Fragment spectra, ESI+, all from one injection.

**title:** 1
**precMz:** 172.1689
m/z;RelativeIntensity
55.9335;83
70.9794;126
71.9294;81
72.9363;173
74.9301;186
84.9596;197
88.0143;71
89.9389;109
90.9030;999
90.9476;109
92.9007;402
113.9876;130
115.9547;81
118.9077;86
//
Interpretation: Formula: undetermined. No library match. tR 428 s.

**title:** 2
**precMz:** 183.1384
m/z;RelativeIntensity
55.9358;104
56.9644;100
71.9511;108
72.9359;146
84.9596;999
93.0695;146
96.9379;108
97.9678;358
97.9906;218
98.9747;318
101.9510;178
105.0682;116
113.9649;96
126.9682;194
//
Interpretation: Tentative composition C11H19O2+. Some main peaks are unassigned, so the spectrum may be mixed. tR 426 s.

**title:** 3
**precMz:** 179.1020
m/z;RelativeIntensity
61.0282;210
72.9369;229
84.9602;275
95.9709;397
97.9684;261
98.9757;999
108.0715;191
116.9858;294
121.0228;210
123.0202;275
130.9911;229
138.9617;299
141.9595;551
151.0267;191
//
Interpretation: Formula: undetermined. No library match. tR 422 s.

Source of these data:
Study design: Pseudomonas psychrophila JB418 was grown on 10% cheese curd agar and extracted with acetonitrile for LC-MS/MS. Individual biological replicates, a pooled replicate, medium controls and solvent blanks were analysed.
Run type: blank
Dataset: 20200311 Pseudomonas psychrophila sp JB418 MS2
Accession: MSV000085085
